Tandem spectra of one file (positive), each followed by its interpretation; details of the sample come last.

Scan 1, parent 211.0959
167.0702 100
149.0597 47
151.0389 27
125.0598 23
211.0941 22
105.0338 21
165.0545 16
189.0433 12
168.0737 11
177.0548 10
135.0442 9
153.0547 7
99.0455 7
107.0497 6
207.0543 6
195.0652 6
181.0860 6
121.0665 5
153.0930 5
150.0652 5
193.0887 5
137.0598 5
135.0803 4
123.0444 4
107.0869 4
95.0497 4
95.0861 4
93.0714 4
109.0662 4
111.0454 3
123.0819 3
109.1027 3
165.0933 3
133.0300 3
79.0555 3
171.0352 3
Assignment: Precursor loses C2H6O to 165.0545. Best ion formula, uncertain: C11H15O4+. A better scan would help confirm this. Estimated probability 0.86. Retention 53 s.

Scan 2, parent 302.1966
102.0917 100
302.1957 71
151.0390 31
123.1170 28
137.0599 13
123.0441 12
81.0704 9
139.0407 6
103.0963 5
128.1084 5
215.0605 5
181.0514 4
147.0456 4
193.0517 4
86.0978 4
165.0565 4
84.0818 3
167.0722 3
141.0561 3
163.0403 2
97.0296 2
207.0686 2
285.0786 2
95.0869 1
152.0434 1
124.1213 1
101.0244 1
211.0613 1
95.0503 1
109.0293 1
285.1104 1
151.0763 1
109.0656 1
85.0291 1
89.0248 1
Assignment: Fragment formulas: 151.0390 C8H7O3+, 123.1170 C9H15+, 102.0917 C5H12NO+. [M+H]+ of C15H27NO5, probably CC1(C)CC(OC(=O)CCC(=O)O)CC(C)(C)N1CCO. Estimated probability 0.71. Retention 49 s.
Possible structures for C15H27NO5 [M+H]+ (probability): CC1(C)CC(OC(=O)CCC(=O)O)CC(C)(C)N1CCO 0.71; other 0.29

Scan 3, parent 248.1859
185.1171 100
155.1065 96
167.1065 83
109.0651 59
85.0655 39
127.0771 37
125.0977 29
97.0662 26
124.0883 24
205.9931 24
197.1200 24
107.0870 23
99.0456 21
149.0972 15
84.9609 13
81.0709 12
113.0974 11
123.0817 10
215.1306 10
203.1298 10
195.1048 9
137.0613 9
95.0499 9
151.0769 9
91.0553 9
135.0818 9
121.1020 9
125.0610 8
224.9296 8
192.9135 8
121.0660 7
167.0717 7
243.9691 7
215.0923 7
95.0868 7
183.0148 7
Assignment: Main product ions: 185.1171 C10H17O3+, 167.1065 C10H15O2+, 155.1065 C9H15O2+, 109.0651 C7H9O+. C12H26NO4+; most likely C12H22O4 as [M+NH4]+. No structure assigned. Estimated probability 0.79. Retention 49 s.

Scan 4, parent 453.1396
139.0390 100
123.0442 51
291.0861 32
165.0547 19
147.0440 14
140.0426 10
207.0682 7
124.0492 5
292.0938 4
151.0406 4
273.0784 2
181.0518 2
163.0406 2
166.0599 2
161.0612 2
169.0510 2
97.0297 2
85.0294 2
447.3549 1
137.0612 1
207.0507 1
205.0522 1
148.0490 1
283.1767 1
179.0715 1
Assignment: Precursor loses C6H10O5 to 291.0861. Assigned ions: 291.0861 C15H15O6+, 165.0547 C9H9O3+, 147.0440 C9H7O2+, 139.0390 C7H7O3+, 123.0442 C7H7O2+. [M+H]+ of C21H24O11; a weak lead is Catechin 7-O-glucopyranoside, OCC1OC(Oc2cc(O)c3c(c2)OC(c2ccc(O)c(O)c2)C(O)C3)C(O)C(O)C1O or something close to it. Likely class: Flavonoids. Estimated probability 0.50. Retention 52 s.
Possible structures for C21H24O11 [M+H]+ (probability): Catechin 7-O-glucopyranoside, OCC1OC(Oc2cc(O)c3c(c2)OC(c2ccc(O)c(O)c2)C(O)C3)C(O)C(O)C1O 0.50; Catechin-5-O-glucoside, OCC1OC(Oc2cc(O)cc3c2CC(O)C(c2ccc(O)c(O)c2)O3)C(O)C(O)C1O 0.17; Catechin 4'-O-glucopyranoside, OCC1OC(Oc2ccc(C3Oc4cc(O)cc(O)c4CC3O)cc2O)C(O)C(O)C1O 0.07; Catechin 3'-glucoside, OCC1OC(Oc2cc(C3Oc4cc(O)cc(O)c4CC3O)ccc2O)C(O)C(O)C1O 0.05; other 0.21

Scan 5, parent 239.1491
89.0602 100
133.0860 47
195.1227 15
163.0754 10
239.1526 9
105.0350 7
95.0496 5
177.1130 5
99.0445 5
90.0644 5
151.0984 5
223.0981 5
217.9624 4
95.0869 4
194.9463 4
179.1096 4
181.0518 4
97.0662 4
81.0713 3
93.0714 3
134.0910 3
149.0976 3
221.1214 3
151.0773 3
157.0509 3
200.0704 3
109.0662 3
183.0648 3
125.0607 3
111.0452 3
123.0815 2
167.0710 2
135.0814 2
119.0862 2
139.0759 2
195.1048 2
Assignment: [M+H]+ of C10H22O6; a weak lead is pentaethylene glycol, OCCOCCOCCOCCOCCO or something close to it. A better scan would help confirm this. Estimated probability 0.54. Retention 51 s.
Possible structures for C10H22O6 [M+H]+ (probability): pentaethylene glycol, OCCOCCOCCOCCOCCO 0.39; other 0.61

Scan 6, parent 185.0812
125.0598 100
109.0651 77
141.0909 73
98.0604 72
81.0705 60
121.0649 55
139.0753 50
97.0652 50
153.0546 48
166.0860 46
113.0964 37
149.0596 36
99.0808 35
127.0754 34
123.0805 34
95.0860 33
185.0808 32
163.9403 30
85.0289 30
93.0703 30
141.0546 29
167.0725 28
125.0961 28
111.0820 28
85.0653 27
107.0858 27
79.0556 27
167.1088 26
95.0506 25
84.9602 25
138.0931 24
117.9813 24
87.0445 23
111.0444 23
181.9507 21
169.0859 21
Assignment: Precursor loses CO2 to 141.0909, CH2O2 to 139.0753, C2H4O2 to 125.0598, CH2O2 + H2O to 121.0649. Peaks explained: 141.0909 C8H13O2+, 139.0753 C8H11O2+, 125.0598 C7H9O2+, 121.0649 C8H9O+, 109.0651 C7H9O+, 81.0705 C6H9+. C9H13O4+; most likely C9H12O4 as [M+H]+. No structure assigned. Estimated probability 0.79. Retention 50 s.
Possible structures for C9H12O4 [M+H]+ (probability): Vanylglycol, COc1cc(C(O)CO)ccc1O 0.15; other 0.85

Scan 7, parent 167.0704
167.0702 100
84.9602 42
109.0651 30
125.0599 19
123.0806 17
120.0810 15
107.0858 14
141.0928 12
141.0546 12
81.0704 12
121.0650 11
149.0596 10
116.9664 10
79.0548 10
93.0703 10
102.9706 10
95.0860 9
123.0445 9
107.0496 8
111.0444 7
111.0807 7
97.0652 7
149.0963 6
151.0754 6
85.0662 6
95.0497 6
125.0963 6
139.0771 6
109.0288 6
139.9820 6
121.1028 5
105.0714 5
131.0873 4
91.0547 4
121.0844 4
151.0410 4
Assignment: Precursor loses H2O to 149.0596, C2H2O to 125.0599, CH2O2 to 121.0650, C3H2O3 to 81.0704. Small ions: 141.0546 C7H9O3+, 125.0599 C7H9O2+, 121.0650 C8H9O+, 109.0651 C7H9O+, 107.0858 C8H11+, 93.0703 C7H9+, 81.0704 C6H9+, 79.0548 C6H7+. Retention 50 s.

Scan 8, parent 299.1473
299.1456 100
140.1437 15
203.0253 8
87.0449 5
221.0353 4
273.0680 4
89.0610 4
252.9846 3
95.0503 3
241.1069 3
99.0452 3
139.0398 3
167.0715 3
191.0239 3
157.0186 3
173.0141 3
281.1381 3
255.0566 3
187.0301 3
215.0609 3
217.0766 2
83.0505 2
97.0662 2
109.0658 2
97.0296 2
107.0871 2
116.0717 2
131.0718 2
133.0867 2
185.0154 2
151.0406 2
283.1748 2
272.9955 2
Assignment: Precursor loses H2O to 281.1381. Best ion formula, uncertain: C13H24NaO6+. A better scan would help confirm this. Retention 53 s.

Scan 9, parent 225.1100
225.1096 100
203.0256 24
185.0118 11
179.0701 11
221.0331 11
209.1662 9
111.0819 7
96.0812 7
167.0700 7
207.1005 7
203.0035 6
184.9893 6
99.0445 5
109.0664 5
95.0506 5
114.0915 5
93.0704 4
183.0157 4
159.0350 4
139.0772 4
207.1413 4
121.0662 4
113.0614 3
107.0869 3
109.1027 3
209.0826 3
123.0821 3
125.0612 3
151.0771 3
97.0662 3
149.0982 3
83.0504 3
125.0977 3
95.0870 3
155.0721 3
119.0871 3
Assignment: Precursor loses H2O to 207.1005. Fragment formulas: 99.0445 C5H7O2+, 93.0704 C7H9+. C10H18NaO4+; most likely C10H18O4 as [M+Na]+. No structure assigned. Retention 54 s.

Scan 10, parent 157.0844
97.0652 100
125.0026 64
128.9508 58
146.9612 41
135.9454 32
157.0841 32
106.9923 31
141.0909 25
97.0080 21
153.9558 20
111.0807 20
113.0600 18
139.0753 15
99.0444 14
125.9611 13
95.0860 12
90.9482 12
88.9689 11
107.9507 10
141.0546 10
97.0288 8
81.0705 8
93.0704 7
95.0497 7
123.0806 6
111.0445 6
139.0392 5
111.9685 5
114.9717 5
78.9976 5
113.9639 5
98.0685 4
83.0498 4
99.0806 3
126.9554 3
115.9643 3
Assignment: Best ion formula, uncertain: C6H14NaO3+. This spectrum alone may not be enough to confirm it. Some main peaks are unassigned, so the spectrum may be mixed. Retention 49 s.

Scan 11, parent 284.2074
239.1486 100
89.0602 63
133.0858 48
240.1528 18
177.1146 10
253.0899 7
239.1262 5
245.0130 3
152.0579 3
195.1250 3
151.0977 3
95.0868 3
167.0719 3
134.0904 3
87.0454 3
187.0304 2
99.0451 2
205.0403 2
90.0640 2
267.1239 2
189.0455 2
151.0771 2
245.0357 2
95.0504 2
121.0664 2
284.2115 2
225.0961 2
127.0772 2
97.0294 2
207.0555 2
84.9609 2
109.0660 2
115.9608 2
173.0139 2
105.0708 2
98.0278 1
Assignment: Precursor loses C2H7N to 239.1486. C12H30NO6+; most likely C12H26O6 as [M+NH4]+. No structure assigned. A better scan would help confirm this. Estimated probability 0.78. Retention 49 s.

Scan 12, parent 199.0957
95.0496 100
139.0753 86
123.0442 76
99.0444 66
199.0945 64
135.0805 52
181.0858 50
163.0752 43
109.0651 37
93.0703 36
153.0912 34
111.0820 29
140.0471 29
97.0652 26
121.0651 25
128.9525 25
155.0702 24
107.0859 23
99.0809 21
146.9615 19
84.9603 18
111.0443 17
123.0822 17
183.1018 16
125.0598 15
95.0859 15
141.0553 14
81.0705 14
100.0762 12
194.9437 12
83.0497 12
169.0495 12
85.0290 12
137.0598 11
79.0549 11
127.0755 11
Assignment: Precursor loses H2O to 181.0858, 2 H2O to 163.0752, CH2O2 to 153.0912, C2H4O2 to 139.0753. Small ions: 123.0442 C7H7O2+, 121.0651 C8H9O+, 109.0651 C7H9O+, 107.0859 C8H11+, 99.0444 C5H7O2+, 97.0652 C6H9O+, 95.0496 C6H7O+, 93.0703 C7H9+. Retention 50 s.

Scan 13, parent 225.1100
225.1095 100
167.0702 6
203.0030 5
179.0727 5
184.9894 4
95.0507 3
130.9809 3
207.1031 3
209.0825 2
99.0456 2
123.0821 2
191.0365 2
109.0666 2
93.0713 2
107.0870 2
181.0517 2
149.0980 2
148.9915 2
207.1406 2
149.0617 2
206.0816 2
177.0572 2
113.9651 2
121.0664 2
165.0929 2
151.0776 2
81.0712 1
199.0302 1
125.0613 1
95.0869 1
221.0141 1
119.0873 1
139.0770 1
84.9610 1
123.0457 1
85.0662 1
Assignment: Best ion formula, uncertain: C10H18NaO4+. A better scan would help confirm this. Retention 48 s.

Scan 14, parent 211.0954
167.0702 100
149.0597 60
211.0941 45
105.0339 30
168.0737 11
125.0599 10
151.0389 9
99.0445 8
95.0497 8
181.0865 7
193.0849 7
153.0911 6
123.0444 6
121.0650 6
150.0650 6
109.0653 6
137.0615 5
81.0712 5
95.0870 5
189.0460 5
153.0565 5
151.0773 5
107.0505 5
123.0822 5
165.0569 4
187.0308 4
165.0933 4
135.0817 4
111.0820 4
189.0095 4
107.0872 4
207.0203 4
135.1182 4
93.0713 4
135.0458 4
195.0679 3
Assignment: Best ion formula, uncertain: C11H15O4+. A better scan would help confirm this. Estimated probability 0.59. Retention 47 s.

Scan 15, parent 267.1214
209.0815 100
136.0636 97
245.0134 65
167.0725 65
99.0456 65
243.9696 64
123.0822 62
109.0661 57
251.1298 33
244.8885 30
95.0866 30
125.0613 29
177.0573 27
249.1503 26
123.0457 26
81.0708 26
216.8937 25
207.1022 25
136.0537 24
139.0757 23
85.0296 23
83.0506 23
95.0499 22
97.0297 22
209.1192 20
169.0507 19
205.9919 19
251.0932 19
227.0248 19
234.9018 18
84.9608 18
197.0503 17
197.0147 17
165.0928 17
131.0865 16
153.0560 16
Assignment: Small ions: 139.0757 C8H11O2+, 95.0499 C6H7O+. Retention 50 s.

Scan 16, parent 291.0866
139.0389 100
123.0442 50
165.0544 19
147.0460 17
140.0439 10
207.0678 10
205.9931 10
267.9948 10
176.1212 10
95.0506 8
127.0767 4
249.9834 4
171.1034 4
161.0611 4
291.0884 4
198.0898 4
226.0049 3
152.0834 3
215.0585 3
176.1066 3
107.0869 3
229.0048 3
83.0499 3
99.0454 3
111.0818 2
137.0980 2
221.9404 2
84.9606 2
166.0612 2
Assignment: Main product ions: 165.0544 C9H9O3+, 139.0389 C7H7O3+, 123.0442 C7H7O2+. [M+H]+ of C15H14O6; best candidate, uncertain: epicatechin, Oc1cc(O)c2c(c1)OC(c1ccc(O)c(O)c1)C(O)C2. Likely class: Flavonoids. Estimated probability 0.50. Retention 50 s.
Possible structures for C15H14O6 [M+H]+ (probability): epicatechin, Oc1cc(O)c2c(c1)OC(c1ccc(O)c(O)c1)C(O)C2 0.50; Oc1cc(O)c(CC2OC2c2ccc(O)c(O)c2)c(O)c1 0.03; other 0.47

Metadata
Listed for the study as a whole: Homo sapiens, environmental samples
Mass spectrometer: Orbitrap (Q-Exactive)
Study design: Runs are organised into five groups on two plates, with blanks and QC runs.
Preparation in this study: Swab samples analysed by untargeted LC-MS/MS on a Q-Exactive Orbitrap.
Material: swab
MassIVE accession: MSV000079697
